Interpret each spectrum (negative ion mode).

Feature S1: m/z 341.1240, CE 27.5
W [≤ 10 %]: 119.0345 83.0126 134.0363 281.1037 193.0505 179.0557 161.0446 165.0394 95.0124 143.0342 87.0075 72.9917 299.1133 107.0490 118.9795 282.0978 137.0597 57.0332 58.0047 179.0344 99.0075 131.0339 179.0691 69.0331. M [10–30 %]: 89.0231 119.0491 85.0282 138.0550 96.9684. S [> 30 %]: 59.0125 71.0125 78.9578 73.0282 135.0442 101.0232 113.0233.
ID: Ion formula probably C16H21O8-. The call may need more than this one scan.

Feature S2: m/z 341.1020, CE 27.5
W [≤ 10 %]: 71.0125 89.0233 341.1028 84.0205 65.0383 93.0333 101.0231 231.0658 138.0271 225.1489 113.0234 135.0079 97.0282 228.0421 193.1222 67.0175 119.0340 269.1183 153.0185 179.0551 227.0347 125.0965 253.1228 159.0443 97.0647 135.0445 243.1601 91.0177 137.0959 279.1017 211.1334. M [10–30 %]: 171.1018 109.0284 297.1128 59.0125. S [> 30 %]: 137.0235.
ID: Mass differences fit CO2 to 297.1128. Tentative formulas, best first: C14H18ClN4O4- 0.08. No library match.

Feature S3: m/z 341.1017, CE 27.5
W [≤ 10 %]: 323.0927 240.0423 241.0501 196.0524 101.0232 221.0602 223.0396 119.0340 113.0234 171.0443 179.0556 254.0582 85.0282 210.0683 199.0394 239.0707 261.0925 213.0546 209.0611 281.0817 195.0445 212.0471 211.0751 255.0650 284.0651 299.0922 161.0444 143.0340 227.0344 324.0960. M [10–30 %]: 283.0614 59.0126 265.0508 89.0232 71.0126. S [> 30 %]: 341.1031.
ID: Mass differences fit H2O to 323.0927, C2H4O2 to 281.0817, C5H8O4 to 209.0611. Tentative formulas, best first: C13H18N4O5P- 0.09. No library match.

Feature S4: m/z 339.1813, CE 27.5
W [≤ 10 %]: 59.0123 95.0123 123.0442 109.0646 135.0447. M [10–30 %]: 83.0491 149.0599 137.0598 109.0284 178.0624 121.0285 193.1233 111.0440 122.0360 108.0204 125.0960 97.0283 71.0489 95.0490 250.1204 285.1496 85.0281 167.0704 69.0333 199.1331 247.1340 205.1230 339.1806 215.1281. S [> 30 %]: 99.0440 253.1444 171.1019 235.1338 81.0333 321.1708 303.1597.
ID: Mass differences fit H2O to 321.1708, 2 H2O to 303.1597, 3 H2O to 285.1496, C6H10O4 to 193.1233. Low-mass fragments fit 122.0360 C5H4N3O-, 108.0204 C4H2N3O-. No confident formula. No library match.

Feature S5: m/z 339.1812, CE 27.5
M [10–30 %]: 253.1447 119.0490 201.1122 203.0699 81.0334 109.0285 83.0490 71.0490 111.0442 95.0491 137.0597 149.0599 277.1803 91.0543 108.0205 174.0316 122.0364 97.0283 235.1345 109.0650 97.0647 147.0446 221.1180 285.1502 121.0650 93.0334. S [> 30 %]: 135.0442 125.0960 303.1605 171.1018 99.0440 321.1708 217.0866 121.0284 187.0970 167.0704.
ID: Mass differences fit H2O to 321.1708, 2 H2O to 303.1605, 3 H2O to 285.1502. Ion formula probably C18H27O6-.

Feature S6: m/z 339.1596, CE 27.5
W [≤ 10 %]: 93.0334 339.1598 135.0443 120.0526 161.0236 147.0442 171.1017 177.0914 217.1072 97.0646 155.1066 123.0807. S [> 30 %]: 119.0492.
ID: C21H23O4-; most likely C21H24O4 as [M-H]-. No structure assigned.

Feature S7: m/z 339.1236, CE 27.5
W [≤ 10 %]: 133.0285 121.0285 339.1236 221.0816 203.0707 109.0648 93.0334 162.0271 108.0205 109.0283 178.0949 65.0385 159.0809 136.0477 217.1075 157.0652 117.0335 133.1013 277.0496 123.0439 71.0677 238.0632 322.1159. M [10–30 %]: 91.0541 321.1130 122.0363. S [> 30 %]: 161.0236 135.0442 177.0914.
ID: Mass differences fit H2O to 321.1130. The ion is C20H19O5-.

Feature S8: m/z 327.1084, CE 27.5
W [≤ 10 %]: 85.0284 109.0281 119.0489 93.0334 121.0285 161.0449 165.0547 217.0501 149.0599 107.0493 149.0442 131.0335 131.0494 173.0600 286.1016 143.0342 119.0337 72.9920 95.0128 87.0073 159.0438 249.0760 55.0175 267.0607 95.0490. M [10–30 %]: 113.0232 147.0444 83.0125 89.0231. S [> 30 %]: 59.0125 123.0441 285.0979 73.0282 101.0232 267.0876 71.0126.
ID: Mass differences fit C2H2O to 285.0979, C2H4O2 to 267.0876, C6H12O6 to 147.0444. The ion is C15H19O8-.

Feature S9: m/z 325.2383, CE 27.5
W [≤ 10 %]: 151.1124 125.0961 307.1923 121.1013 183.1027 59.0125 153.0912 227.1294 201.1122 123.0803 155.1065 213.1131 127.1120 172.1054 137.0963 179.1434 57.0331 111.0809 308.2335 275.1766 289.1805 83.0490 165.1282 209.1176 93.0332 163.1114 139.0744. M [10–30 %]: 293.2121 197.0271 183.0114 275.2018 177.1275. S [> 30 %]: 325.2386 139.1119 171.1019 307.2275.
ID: Mass differences fit H2O to 307.2275, CH4O to 293.2121. No confident formula. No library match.

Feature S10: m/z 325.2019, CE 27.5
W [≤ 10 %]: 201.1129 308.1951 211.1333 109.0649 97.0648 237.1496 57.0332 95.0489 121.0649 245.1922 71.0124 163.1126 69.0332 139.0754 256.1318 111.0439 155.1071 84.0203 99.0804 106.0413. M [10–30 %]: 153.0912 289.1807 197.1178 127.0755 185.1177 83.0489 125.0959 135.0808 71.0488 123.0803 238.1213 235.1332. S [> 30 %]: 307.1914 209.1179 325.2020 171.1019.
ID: Mass differences fit H2O to 307.1914, 2 H2O to 289.1807. Tentatively the lipid FA 18:3;O3 (C18H30O5, [M-H]-). Estimated probability 0.55.

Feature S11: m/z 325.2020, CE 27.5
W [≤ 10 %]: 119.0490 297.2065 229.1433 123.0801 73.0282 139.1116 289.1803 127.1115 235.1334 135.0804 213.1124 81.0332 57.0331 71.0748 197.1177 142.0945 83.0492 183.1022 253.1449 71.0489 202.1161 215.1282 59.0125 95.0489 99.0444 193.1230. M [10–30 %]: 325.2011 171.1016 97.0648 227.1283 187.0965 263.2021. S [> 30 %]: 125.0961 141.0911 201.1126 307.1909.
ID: Mass differences fit H2O to 307.1909. C18H29O5-; most likely C18H30O5 as [M-H]-. No structure assigned.

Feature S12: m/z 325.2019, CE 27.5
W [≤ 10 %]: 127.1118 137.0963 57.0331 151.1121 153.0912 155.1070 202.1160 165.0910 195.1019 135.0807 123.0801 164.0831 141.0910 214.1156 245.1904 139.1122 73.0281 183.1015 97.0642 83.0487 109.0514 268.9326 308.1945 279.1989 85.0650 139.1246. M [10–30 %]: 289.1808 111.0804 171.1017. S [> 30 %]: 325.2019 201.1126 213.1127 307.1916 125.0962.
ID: Mass differences fit H2O to 307.1916, 2 H2O to 289.1808. Ion formula probably C18H29O5-. The call may need more than this one scan. Estimated probability 0.72.

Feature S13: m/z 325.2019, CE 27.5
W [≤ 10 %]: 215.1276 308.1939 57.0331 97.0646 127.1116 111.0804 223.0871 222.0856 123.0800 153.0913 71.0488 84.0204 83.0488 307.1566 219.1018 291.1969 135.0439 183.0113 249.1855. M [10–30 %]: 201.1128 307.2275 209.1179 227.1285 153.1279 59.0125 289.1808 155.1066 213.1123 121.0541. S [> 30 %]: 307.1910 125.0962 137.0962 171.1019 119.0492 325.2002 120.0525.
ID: Mass differences fit H2O to 307.1910, 2 H2O to 289.1808. No confident formula. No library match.

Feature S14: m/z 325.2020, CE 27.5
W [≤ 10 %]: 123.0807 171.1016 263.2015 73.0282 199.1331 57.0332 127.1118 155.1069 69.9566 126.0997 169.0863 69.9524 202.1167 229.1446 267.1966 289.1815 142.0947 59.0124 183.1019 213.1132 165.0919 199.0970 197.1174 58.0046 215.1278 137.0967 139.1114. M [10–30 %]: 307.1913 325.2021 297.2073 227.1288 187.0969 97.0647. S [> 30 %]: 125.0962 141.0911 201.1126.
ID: Mass differences fit H2O to 307.1913, CO to 297.2073. C18H29O5-; most likely C18H30O5 as [M-H]-. No structure assigned.

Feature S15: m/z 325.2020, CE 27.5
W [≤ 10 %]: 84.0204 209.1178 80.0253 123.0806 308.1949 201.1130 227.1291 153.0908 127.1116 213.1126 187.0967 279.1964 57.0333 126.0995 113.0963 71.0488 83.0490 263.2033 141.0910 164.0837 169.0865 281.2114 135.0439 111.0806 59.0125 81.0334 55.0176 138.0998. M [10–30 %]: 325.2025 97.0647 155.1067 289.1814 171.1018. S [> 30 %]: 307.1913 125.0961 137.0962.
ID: Mass differences fit H2O to 307.1913, 2 H2O to 289.1814. Ion formula probably C18H29O5-. The call may need more than this one scan.

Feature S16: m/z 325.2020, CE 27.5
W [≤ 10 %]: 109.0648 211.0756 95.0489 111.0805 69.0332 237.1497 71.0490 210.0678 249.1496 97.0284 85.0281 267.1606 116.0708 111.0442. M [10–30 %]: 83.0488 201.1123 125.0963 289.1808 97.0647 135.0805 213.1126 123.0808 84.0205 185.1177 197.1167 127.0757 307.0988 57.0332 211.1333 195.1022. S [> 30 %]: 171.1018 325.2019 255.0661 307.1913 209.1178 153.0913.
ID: Mass differences fit H2O to 307.1913, 2 H2O to 289.1808. No confident formula. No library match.

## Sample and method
Species named by the depositors: Morus alba
MS platform: Q Exactive
Dataset: Reference metabolome of Morus alba, several tissues, redundant spectra removed
